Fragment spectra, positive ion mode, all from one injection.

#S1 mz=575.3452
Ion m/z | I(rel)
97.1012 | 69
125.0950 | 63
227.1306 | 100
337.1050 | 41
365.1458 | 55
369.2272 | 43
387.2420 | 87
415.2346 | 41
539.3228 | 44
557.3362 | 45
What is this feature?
Ion formula probably C29H51O11+. This scan alone may not settle the call. RT = 264 s

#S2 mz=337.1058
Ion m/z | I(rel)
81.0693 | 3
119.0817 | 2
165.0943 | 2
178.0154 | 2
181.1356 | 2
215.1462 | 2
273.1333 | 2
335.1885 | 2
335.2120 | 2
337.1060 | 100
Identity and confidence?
Ion formula C18H18NaO5+; adduct and structure open. This ion alone may not settle the call. RT = 267 s

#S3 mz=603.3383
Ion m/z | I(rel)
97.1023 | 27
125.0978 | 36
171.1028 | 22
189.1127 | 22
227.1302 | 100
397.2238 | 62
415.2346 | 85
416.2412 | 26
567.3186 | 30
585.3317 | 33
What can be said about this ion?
Ion formula probably C30H51O12+. RT = 268 s.
Assigned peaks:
- 97.1023 C7H13+
- 171.1028 C9H15O3+
- 189.1127 C9H17O4+
- 227.1302 C12H19O4+
- 397.2238 C21H33O7+
- 415.2346 C21H35O8+
- 416.2412 C21H36O8+•
- 567.3186 C30H47O10+ (loss of 2 H2O)
- 585.3317 C30H49O11+ (loss of H2O)

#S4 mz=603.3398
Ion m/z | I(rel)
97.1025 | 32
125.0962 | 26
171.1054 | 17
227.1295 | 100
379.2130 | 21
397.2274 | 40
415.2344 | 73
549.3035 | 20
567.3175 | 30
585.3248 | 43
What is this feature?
Ion formula probably C30H51O12+. This ion alone may not settle the call. RT = 268 s.
Assigned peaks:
- 97.1025 C7H13+
- 125.0962 C8H13O+
- 227.1295 C12H19O4+
- 379.2130 C21H31O6+
- 415.2344 C21H35O8+
- 567.3175 C30H47O10+ (loss of 2 H2O)

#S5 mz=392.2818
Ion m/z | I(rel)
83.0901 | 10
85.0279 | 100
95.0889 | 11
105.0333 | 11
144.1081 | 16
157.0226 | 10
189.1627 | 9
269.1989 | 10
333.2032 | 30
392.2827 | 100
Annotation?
Ion formula probably C23H38NO4+. RT = 268 s

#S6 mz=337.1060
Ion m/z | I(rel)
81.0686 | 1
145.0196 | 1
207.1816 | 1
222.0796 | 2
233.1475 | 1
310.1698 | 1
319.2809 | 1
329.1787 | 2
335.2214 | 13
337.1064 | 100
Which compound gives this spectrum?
Ion formula probably C18H18NaO5+. This ion alone may not settle the call. RT = 269 s

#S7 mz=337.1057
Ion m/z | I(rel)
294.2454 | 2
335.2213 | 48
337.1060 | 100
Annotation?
Ion formula probably C18H18NaO5+. This ion alone may not settle the call. RT = 270 s

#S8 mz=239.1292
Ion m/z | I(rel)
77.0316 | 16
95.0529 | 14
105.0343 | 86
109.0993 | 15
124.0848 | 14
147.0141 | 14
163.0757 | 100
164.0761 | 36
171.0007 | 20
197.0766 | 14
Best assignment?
Ion formula probably C13H19O4+. Some main peaks are unassigned, so the spectrum may be mixed. RT = 270 s

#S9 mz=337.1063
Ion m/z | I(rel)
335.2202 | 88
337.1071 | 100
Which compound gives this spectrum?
Ion formula probably C18H18NaO5+. This ion alone may not settle the call. RT = 271 s

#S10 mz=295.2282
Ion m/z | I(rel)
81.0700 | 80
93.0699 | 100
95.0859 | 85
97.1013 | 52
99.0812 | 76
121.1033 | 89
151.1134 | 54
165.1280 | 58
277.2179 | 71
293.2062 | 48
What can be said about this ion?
Ion formula C18H31O3+; adduct and structure open. RT = 271 s

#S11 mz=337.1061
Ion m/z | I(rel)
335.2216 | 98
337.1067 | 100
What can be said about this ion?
Ion formula C18H18NaO5+; adduct and structure open. This ion alone may not settle the call. RT = 272 s

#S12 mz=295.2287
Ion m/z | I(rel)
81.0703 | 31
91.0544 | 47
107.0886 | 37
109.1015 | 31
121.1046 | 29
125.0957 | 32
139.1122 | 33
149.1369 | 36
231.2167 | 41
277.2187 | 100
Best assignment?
Ion formula C18H31O3+; adduct and structure open. RT = 272 s

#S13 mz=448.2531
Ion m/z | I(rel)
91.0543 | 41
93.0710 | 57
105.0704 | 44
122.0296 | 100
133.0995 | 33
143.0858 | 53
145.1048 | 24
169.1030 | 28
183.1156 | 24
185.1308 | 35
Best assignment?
Ion formula probably C25H38NO4S+. This scan alone may not settle the call. RT = 272 s

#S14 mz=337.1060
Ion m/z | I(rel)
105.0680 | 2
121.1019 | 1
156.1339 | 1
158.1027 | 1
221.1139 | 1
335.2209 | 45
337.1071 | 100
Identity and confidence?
Ion formula C18H18NaO5+; adduct and structure open. This ion alone may not settle the call. RT = 273 s

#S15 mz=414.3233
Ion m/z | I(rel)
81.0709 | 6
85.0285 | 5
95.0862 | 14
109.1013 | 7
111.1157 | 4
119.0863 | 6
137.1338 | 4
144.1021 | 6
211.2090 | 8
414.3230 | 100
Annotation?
Ion formula probably C23H44NO5+. RT = 273 s

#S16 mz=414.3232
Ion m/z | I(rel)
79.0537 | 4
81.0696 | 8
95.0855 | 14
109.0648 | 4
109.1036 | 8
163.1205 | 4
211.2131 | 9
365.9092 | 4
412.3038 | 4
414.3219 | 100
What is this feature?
Ion formula probably C23H44NO5+. RT = 275 s

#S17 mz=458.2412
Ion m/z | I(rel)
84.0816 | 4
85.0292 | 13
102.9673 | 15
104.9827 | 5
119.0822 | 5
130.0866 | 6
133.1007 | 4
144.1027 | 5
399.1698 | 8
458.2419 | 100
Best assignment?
Fragments with one fitting formula: 144.1027 C7H14NO2+, 119.0822 C4H11N2O2+, 85.0292 C4H5O2+, 84.0816 C5H10N+. Formula candidates: C23H40NO4S2+ (score 0.08, explains 79%). RT = 275 s

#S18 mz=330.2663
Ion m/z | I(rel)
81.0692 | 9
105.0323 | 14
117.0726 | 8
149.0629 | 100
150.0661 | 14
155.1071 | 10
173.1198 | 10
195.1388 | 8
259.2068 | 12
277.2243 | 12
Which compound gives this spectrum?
Ion formula probably C18H36NO4+. Some main peaks are unassigned, so the spectrum may be mixed. RT = 276 s

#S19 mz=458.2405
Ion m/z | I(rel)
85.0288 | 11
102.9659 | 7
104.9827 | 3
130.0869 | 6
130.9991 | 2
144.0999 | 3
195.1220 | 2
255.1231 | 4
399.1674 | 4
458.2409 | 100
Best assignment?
Ion formula probably C22H36NO9+. RT = 276 s.
Assigned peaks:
- 85.0288 C4H5O2+
- 104.9827 C2HO5+
- 130.0869 C6H12NO2+
- 130.9991 C4H3O5+
- 255.1231 C13H19O5+
- 399.1674 C19H27O9+ (loss of C3H9N)
- 458.2409 C22H36NO9+ (precursor)

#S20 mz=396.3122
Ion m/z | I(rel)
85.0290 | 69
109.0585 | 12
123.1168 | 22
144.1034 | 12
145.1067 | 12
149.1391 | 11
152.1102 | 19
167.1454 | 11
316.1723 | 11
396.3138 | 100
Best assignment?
Ion formula probably C23H42NO4+. RT = 278 s

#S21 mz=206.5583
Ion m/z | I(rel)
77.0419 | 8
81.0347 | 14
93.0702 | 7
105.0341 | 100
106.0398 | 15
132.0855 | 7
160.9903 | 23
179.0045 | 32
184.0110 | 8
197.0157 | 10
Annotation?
Unknown. RT = 284 s

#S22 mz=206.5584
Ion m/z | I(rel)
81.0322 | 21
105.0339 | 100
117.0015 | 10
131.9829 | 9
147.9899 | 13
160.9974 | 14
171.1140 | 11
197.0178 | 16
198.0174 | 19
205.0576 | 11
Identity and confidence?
No confident match or formula. RT = 286 s

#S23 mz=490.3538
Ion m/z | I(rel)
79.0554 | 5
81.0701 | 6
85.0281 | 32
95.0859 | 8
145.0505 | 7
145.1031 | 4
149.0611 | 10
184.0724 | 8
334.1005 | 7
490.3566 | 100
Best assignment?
Ion formula probably C29H48NO5+. RT = 287 s.
Assigned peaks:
- 79.0554 C6H7+
- 81.0701 C6H9+
- 85.0281 C4H5O2+
- 95.0859 C7H11+
- 145.0505 C6H9O4+
- 149.0611 C9H9O2+
- 490.3566 C29H48NO5+ (precursor)

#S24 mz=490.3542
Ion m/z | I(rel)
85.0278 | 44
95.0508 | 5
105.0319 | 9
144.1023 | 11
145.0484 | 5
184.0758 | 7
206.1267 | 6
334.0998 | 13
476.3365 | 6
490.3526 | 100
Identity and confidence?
Ion formula probably C29H48NO5+. This scan alone may not settle the call. RT = 288 s

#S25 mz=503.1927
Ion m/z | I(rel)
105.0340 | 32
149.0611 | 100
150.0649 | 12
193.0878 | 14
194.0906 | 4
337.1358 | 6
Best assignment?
Ion formula probably C26H31O10+. This scan alone may not settle the call. RT = 290 s.
Assigned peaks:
- 105.0340 C7H5O+
- 149.0611 C9H9O2+
- 193.0878 C11H13O3+

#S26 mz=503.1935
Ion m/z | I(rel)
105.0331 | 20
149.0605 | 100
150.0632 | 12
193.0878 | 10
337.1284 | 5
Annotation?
Likely formula C26H30O10 ([M+H]+, ion C26H31O10+). This scan alone may not settle the call. RT = 291 s.
Structure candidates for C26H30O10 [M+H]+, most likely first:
- O=C(CCC(=O)OCCOCCOC(=O)c1ccccc1)OCCOCCOC(=O)c1ccccc1 (in silico), p=0.12
- something else, p=0.88
Assigned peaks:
- 105.0331 C7H5O+
- 149.0605 C9H9O2+
- 193.0878 C11H13O3+
- 337.1284 C17H21O7+

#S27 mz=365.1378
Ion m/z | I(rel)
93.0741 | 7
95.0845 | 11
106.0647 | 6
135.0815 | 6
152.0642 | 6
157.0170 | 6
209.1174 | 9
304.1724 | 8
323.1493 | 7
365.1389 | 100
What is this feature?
Ion formula probably C20H22NaO5+. RT = 293 s

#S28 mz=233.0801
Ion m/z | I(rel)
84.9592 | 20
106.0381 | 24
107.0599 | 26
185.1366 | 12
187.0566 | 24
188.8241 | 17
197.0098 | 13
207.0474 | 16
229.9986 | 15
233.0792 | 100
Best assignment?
Ion formula probably C11H14NaO4+. This scan alone may not settle the call. Some main peaks are unassigned, so the spectrum may be mixed. RT = 293 s

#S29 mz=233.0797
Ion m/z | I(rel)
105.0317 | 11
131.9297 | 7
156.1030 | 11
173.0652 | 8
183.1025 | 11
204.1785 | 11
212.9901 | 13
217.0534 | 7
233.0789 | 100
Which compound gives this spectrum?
Ion formula probably C11H14NaO4+. This scan alone may not settle the call. RT = 294 s

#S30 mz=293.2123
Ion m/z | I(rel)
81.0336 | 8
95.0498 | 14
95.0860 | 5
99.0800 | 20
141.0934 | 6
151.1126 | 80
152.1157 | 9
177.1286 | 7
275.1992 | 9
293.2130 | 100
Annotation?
Ion formula C18H29O3+; adduct and structure open. This scan alone may not settle the call. RT = 295 s.
Assigned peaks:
- 81.0336 C5H5O+
- 95.0498 C6H7O+
- 95.0860 C7H11+
- 99.0800 C6H11O+
- 151.1126 C10H15O+
- 177.1286 C12H17O+
- 293.2130 C18H29O3+ (precursor)

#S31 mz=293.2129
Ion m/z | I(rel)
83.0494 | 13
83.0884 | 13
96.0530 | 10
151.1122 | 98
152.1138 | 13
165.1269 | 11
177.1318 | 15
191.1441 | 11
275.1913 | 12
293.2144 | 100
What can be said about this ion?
Ion formula probably C18H29O3+. RT = 296 s.
Structure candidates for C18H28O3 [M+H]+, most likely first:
- 12,13(S)-EOTrE, CCC=CCC1OC1=CC=CCCCCCCCC(=O)O, p=0.14
- Mueggelone, CCC=CCC1OC1C=CC1CCCCCCCC(=O)O1, p=0.10
- something else, p=0.76
Assigned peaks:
- 83.0494 C5H7O+
- 151.1122 C10H15O+
- 191.1441 C13H19O+
- 293.2144 C18H29O3+ (precursor)

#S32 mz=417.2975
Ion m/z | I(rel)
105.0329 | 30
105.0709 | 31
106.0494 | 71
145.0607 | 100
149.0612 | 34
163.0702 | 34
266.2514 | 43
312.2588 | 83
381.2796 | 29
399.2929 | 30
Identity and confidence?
Ion formula C21H41N2O6+; adduct and structure open. This scan alone may not settle the call. RT = 298 s

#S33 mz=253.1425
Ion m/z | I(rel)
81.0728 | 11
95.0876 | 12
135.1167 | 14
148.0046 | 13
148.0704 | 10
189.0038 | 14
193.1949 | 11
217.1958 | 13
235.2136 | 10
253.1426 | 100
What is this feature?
Ion formula probably C12H22NaO4+. This scan alone may not settle the call. RT = 299 s

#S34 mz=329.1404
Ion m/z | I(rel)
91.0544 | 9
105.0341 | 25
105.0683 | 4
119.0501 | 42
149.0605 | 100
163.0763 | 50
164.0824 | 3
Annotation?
Tentatively 2-(2-benzoyloxyethoxy)ethyl 4-methylbenzoate, Cc1ccc(C(=O)OCCOCCOC(=O)c2ccccc2)cc1 (C19H20O5, [M+H]+). Class: Benzene and substituted derivatives. RT = 302 s.
Structure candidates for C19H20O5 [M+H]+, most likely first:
- 2-(2-benzoyloxyethoxy)ethyl 4-methylbenzoate, Cc1ccc(C(=O)OCCOCCOC(=O)c2ccccc2)cc1, p=0.60
- something else, p=0.40
Assigned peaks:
- 91.0544 C7H7+
- 105.0341 C7H5O+
- 119.0501 C8H7O+
- 149.0605 C9H9O2+
- 163.0763 C10H11O2+

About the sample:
Sample origin: Homo sapiens
Acquired on: maXis
Study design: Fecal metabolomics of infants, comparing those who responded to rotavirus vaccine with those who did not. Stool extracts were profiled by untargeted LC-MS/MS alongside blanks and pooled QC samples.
Run details: clinical group: rotavirus vaccine non-responder; extract: 90% ethanol; treatment: antibiotic use: Never; material: stool; cesarean delivery: No
Title: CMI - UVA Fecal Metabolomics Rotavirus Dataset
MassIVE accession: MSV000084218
